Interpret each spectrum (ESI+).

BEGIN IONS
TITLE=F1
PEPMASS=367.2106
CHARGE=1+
367.2100 100 C20H31O6+ precursor
99.0440 47 C5H7O2+
59.0494 42 C3H7O+
109.0648 17 C7H9O+
165.0906 15 C10H13O2+
349.1992 12
117.0909 12 C6H13O2+
71.0492 11 C4H7O+
225.1096 11
123.0415 10
93.0698 9 C7H9+
123.0803 9 C8H11O+
183.1013 9 C10H15O3+
267.1564 8
99.0804 8 C6H11O+
125.0596 7 C7H9O2+
137.0960 7 C9H13O+
107.0854 6 C8H11+
95.0491 6 C6H7O+
127.0752 6 C7H11O2+
125.0959 6 C8H13O+
101.0597 5 C5H9O2+
95.0855 5 C7H11+
119.0853 5 C9H11+
81.0698 5 C6H9+
331.1913 5
143.1066 4 C8H15O2+
97.0648 4 C6H9O+
147.0804 4 C10H11O+
335.1827 4
83.0492 4 C5H7O+
111.0804 4 C7H11O+
153.0909 4 C9H13O2+
133.1010 4 C10H13+
165.1274 4 C11H17O+
135.0803 4 C9H11O+
END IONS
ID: Ion C20H31O6+, likely [M+H]+ of C20H30O6; structure open. This scan alone may not settle the call. Eluted at 4.1 min.

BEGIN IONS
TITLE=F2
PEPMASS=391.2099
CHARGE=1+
391.2090 100 C20H32NaO6+ precursor
149.0231 52 C8H5O3+
251.1250 14 C12H20NaO4+
71.0855 8 C5H11+
167.0337 7 C8H7O4+
181.0493 6 C9H9O4+
373.1978 6 C20H30NaO5+
57.0701 5 C4H9+
333.1664 4 C17H26NaO5+
235.0937 4 C11H16NaO4+
173.0810 3 C8H13O4+
99.0439 3 C5H7O2+
150.0266 2
125.0959 2
END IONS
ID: Ion C20H32NaO6+, likely [M+Na]+ of C20H32O6; structure open. Eluted at 4.2 min.

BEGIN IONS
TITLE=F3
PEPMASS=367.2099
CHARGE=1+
367.2089 100 C18H32NaO6+ precursor
99.0440 12 C5H7O2+
349.1993 7 C18H30NaO5+
123.0803 5 C8H11O+
267.1570 5 C13H24NaO4+
93.0698 4 C7H9+
109.0646 4 C7H9O+
183.1015 3 C10H15O3+
71.0491 3 C4H7O+
165.0904 3 C10H13O2+
97.0647 3 C6H9O+
95.0854 3 C7H11+
107.0854 3 C8H11+
111.0805 3 C7H11O+
125.0597 3 C7H9O2+
95.0490 3 C6H7O+
307.1873 3 C16H28NaO4+
81.0698 3 C6H9+
133.1010 3 C10H13+
125.0960 3 C8H13O+
331.1902 3
149.0957 3 C10H13O+
83.0491 2 C5H7O+
209.1161 2 C12H17O3+
163.1109 2 C11H15O+
137.0959 2 C9H13O+
123.0418 2 C5H8NaO2+
135.0807 2 C9H11O+
249.1469 2 C13H22NaO3+
127.0751 2 C7H11O2+
119.0855 2 C9H11+
121.1010 2 C9H13+
109.1010 2 C8H13+
85.0645 2 C5H9O+
101.0596 2 C5H9O2+
155.1062 2 C9H15O2+
END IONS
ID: Ion formula probably C18H32NaO6+. Eluted at 4.3 min.

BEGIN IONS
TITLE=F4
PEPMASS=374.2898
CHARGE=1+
311.2213 100 C18H31O4+
211.1690 61 C13H23O2+
293.2109 48 C18H29O3+
193.1586 38 C13H21O+
125.0960 26 C8H13O+
155.1065 19 C9H15O2+
107.0854 18 C8H11+
127.1116 17 C8H15O+
275.1999 15 C18H27O2+
97.1011 13 C7H13+
175.1479 13 C13H19+
101.0598 12 C5H9O2+
123.0803 12 C8H11O+
99.0439 12 C5H7O2+
111.0439 11 C6H7O2+
312.2245 11
189.1117 11 C9H17O4+
71.0491 11 C4H7O+
85.0647 10 C5H9O+
127.0753 9 C7H11O2+
129.0545 9 C6H9O3+
109.1011 9 C8H13+
189.1273 8 C13H17O+
105.0698 8 C8H9+
95.0855 8 C7H11+
149.0957 8 C10H13O+
93.0699 7 C7H9+
135.0806 7 C9H11O+
55.0545 7 C4H7+
133.1009 7 C10H13+
121.1011 7 C9H13+
109.0646 7 C7H9O+
81.0699 7 C6H9+
257.1897 7 C18H25O+
153.0907 7 C9H13O2+
59.0494 7 C3H7O+
END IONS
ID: The ion is C20H40NO5+. This scan alone may not settle the call. Eluted at 4.1 min.

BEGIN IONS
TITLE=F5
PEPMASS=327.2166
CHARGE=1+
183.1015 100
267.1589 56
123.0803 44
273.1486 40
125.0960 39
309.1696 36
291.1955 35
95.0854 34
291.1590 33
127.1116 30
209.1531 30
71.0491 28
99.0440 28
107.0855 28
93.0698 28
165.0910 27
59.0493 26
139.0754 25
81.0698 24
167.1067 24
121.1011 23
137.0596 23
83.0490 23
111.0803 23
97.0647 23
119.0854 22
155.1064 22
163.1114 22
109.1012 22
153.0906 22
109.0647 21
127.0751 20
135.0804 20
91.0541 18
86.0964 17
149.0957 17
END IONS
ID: Mass differences fit 2 H2O to 291.1955. By mass alone: 167.1067 C10H15O2+, 165.0910 C10H13O2+, 163.1114 C11H15O+, 155.1064 C9H15O2+, 149.0957 C10H13O+, 139.0754 C8H11O2+, 137.0596 C8H9O2+, 135.0804 C9H11O+, 127.1116 C8H15O+, 127.0751 C7H11O2+, 125.0960 C8H13O+, 123.0803 C8H11O+, 121.1011 C9H13+, 119.0854 C9H11+, 111.0803 C7H11O+, 109.1012 C8H13+, 109.0647 C7H9O+, 107.0855 C8H11+, 99.0440 C5H7O2+, 97.0647 C6H9O+, 95.0854 C7H11+, 93.0698 C7H9+, 91.0541 C7H7+, 86.0964 C5H12N+, 83.0490 C5H7O+, 81.0698 C6H9+, 71.0491 C4H7O+, 59.0493 C3H7O+. Often a marker: 91.0541 (benzyl or tropylium), 86.0964 (leucine or isoleucine immonium); isomers are possible. Eluted at 4.2 min.

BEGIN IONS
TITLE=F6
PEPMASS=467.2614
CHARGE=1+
251.1252 100 C12H20NaO4+
467.2617 76 C23H40NaO8+ precursor
293.1357 17 C14H22NaO5+
351.1783 13 C17H28NaO6+
265.1407 12 C13H22NaO4+
123.0416 11 C5H8NaO2+
309.1666 11 C15H26NaO5+
233.1146 8 C12H18NaO3+
252.1286 7
167.0679 7 C7H12NaO3+
125.0960 6 C8H13O+
207.0992 6 C10H16NaO3+
291.1560 6 C15H24NaO4+
449.2509 5 C23H38NaO7+
245.1380 5 C12H21O5+
99.0439 4 C5H7O2+
367.2086 4
227.1275 4
409.2194 4
195.0999 4
209.1149 4
189.1118 3
165.0898 3
END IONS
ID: Ion C23H40NaO8+, likely [M+Na]+ of C23H40O8; structure open. This scan alone may not settle the call. Eluted at 4.4 min.

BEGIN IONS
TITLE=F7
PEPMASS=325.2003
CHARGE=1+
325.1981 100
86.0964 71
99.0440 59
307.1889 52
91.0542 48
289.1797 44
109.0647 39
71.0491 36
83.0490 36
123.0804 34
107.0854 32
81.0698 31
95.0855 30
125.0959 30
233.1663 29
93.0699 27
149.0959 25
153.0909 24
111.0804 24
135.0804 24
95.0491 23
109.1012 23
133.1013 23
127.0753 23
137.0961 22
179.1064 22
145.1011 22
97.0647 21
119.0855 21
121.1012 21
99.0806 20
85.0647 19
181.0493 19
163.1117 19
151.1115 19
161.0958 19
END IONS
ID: Mass differences fit H2O to 307.1889, 2 H2O to 289.1797. By mass alone: 163.1117 C11H15O+, 153.0909 C9H13O2+, 151.1115 C10H15O+, 149.0959 C10H13O+, 145.1011 C11H13+, 137.0961 C9H13O+, 135.0804 C9H11O+, 133.1013 C10H13+, 127.0753 C7H11O2+, 125.0959 C8H13O+, 123.0804 C8H11O+, 121.1012 C9H13+, 119.0855 C9H11+, 111.0804 C7H11O+, 109.1012 C8H13+, 109.0647 C7H9O+, 107.0854 C8H11+, 99.0806 C6H11O+, 99.0440 C5H7O2+, 97.0647 C6H9O+, 95.0855 C7H11+, 95.0491 C6H7O+, 93.0699 C7H9+, 91.0542 C7H7+, 86.0964 C5H12N+, 85.0647 C5H9O+, 83.0490 C5H7O+, 81.0698 C6H9+, 71.0491 C4H7O+. Often a marker: 91.0542 (benzyl or tropylium), 86.0964 (leucine or isoleucine immonium); isomers are possible. Eluted at 4.2 min.

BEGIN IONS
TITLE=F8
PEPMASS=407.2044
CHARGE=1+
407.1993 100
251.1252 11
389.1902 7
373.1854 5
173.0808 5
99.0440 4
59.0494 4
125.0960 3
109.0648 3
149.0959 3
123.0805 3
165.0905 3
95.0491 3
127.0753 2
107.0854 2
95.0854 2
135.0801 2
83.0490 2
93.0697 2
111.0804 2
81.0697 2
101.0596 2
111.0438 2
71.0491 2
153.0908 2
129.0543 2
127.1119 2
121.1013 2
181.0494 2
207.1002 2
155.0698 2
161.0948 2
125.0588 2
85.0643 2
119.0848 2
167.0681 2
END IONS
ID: By mass alone: 173.0808 C8H13O4+, 155.0698 C8H11O3+, 149.0959 C10H13O+, 135.0801 C9H11O+, 129.0543 C6H9O3+, 127.1119 C8H15O+, 127.0753 C7H11O2+, 125.0960 C8H13O+, 123.0805 C8H11O+, 121.1013 C9H13+, 111.0804 C7H11O+, 111.0438 C6H7O2+, 109.0648 C7H9O+, 107.0854 C8H11+, 101.0596 C5H9O2+, 99.0440 C5H7O2+, 95.0854 C7H11+, 95.0491 C6H7O+, 93.0697 C7H9+, 85.0643 C5H9O+, 83.0490 C5H7O+, 81.0697 C6H9+, 71.0491 C4H7O+, 59.0494 C3H7O+. Eluted at 4.2 min.

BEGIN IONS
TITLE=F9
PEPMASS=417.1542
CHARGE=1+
167.0701 100 C9H11O3+
181.0494 46 C9H9O4+
417.1540 32 C22H25O8+ precursor
173.0596 21 C11H9O2+
191.0702 13 C11H11O3+
387.1436 12 C21H23O7+
149.0596 11 C9H9O2+
233.0807 11 C13H13O4+
99.0440 8 C5H7O2+
205.0858 7 C12H13O3+
168.0734 6
235.0960 5 C13H15O4+
107.0491 4 C7H7O+
125.0960 4
END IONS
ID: [M+H-H2O]+ of C22H26O9; best candidate, uncertain: Ciwujiatone, COc1cc(C(=O)C2COC(c3cc(OC)c(O)c(OC)c3)C2CO)cc(OC)c1O. Likely class: Furanoid lignans. Eluted at 4.4 min.
Structure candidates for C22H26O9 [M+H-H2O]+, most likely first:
- 57% Ciwujiatone, COc1cc(C(=O)C2COC(c3cc(OC)c(O)c(OC)c3)C2CO)cc(OC)c1O
- 3% COc1cc(C2OCC3C2COC3(O)c2cc(OC)c(O)c(OC)c2)cc(OC)c1O (in silico)
- 40% something else

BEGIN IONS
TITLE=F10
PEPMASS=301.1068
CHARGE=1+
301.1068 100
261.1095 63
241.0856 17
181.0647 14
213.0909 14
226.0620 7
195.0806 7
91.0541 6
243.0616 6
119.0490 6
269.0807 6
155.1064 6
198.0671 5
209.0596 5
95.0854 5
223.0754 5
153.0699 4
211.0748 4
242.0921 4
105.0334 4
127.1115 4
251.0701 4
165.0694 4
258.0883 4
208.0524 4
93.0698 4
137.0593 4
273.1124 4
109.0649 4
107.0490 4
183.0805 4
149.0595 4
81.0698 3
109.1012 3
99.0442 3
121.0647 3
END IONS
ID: The ion is C17H17O5+. Eluted at 4.4 min.

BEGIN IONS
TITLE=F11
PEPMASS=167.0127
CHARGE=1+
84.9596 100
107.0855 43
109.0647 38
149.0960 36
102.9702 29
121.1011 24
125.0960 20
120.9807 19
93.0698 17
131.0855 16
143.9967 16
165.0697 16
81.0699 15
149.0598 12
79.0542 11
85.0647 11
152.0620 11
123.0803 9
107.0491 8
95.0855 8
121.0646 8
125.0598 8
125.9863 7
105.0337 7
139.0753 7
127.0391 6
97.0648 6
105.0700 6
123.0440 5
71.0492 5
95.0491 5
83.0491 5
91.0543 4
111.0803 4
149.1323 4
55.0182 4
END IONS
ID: Reads as calcium adduct ion (CaC5H7N2O2+). Eluted at 4.2 min.

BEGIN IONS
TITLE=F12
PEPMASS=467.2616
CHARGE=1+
467.2619 100 C23H40NaO8+ precursor
351.1771 12 C17H28NaO6+
449.2523 9
409.2196 7 C20H34NaO7+
265.1407 6 C13H22NaO4+
251.1251 6 C12H20NaO4+
89.0596 4 C4H9O2+
309.1658 4
391.2091 4 C20H32NaO6+
325.1618 4 C15H26NaO6+
245.1375 3 C12H21O5+
125.0960 3 C8H13O+
99.0439 3 C5H7O2+
365.1934 3 C18H30NaO6+
165.0894 3 C8H14NaO2+
223.1304 3 C11H20NaO3+
123.0416 3 C5H8NaO2+
151.0746 2 C9H11O2+
123.0802 2 C8H11O+
307.1514 2 C15H24NaO5+
367.2096 2 C18H32NaO6+
267.1206 2 C12H20NaO5+
107.0854 2 C8H11+
166.0965 2
189.1120 2 C9H17O4+
137.0596 2 C8H9O2+
140.0678 2
95.0853 2 C7H11+
227.1284 2 C12H19O4+
95.0491 2 C6H7O+
225.1101 2 C10H18NaO4+
109.0648 2 C7H9O+
133.0856 2 C6H13O3+
223.0944 2 C10H16NaO4+
153.0910 2 C9H13O2+
211.0942 2 C9H16NaO4+
END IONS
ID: Ion formula probably C23H40NaO8+. Eluted at 4.2 min.

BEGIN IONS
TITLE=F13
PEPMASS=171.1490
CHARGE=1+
171.1490 100 C9H19N2O+ precursor
89.0709 59 C3H9N2O+
72.0444 31 C3H6NO+
148.0184 23
148.9769 20
130.0498 19
83.0854 13 C6H11+
84.0443 11 C4H6NO+
130.0078 10
125.0961 9 C8H13O+
97.0075 9
97.1011 8 C7H13+
107.0854 7 C8H11+
153.0909 6
55.0545 6 C4H7+
120.0234 6
130.9663 6
93.0698 4 C7H9+
125.9609 4
135.0802 3
69.0700 3 C5H9+
81.0698 3 C6H9+
139.0391 3
111.0805 3 C7H11O+
71.0491 3 C4H7O+
111.0438 3
95.0491 3
109.1012 3 C8H13+
79.0543 2 C6H7+
107.9503 2
143.0857 2
97.0649 2
95.0855 2
83.0490 2
67.0543 2
156.0933 2
END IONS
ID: [M+H]+ of C9H18N2O; a weak lead is 3-Cyclohexyl-1,1-dimethylurea, CN(C)C(=O)NC1CCCCC1 or something close to it. Eluted at 4.4 min.
Structure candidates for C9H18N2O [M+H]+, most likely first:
- 47% 3-Cyclohexyl-1,1-dimethylurea, CN(C)C(=O)NC1CCCCC1
- 53% something else

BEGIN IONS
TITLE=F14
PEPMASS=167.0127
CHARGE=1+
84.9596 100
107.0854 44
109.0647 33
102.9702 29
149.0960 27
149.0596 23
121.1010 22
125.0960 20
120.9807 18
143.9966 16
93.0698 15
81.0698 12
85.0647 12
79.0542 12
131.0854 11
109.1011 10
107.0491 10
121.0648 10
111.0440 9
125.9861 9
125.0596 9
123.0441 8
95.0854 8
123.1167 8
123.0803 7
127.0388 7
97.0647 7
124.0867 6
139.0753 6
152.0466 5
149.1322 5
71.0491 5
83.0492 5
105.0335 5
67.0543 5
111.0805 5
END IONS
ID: Reads as inorganic or metal-containing ion. This scan alone may not settle the call. Eluted at 4.4 min.

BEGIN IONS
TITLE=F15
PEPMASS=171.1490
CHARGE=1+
171.1490 100 C9H19N2O+ precursor
89.0708 58 C3H9N2O+
72.0444 31 C3H6NO+
148.0183 27
148.9769 22
130.0498 15
130.0078 11
97.0075 10
83.0854 10 C6H11+
84.0443 10 C4H6NO+
107.0855 8 C8H11+
153.0909 8
120.0234 8
130.9664 7
125.0960 6 C8H13O+
55.0545 5 C4H7+
93.0698 4 C7H9+
69.0699 4 C5H9+
135.0803 4
111.0803 4 C7H11O+
125.9607 4
79.0542 4 C6H7+
139.0389 3
97.0647 3 C6H9O+
143.0854 3
111.0441 3
71.0492 3 C4H7O+
109.1010 3 C8H13+
95.0491 3
135.1167 3
81.0698 3 C6H9+
67.0543 2 C5H7+
83.0490 2
129.0703 2
99.0441 2
107.9503 2
END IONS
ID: [M+H]+ of C9H18N2O; a weak lead is 3-Cyclohexyl-1,1-dimethylurea, CN(C)C(=O)NC1CCCCC1 or something close to it. Eluted at 4.3 min.
Structure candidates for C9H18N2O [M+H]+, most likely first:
- 47% 3-Cyclohexyl-1,1-dimethylurea, CN(C)C(=O)NC1CCCCC1
- 53% something else

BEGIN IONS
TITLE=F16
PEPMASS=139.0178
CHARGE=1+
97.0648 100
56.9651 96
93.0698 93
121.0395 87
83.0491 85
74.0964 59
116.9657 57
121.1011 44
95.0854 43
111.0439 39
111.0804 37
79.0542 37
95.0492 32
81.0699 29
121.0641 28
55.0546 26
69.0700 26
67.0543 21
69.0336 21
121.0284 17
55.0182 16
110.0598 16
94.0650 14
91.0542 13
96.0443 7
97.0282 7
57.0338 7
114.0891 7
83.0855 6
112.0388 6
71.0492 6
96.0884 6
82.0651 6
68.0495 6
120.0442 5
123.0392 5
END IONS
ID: By mass alone: 57.0338 C3H5O+, 55.0546 C4H7+. Eluted at 4.5 min.

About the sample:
Source given for the study: built environment
Mass spectrometer: Q Exactive
Study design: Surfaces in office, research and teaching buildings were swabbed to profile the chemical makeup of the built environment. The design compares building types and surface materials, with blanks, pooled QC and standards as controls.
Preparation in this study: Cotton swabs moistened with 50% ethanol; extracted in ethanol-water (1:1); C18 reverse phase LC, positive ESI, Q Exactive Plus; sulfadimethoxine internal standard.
Run details: extract: 50% ethanol; surface location: elevator_floorButton; material: metal surface swab; setting: office building; method: C18 positive ESI Q Exactive Plus
Data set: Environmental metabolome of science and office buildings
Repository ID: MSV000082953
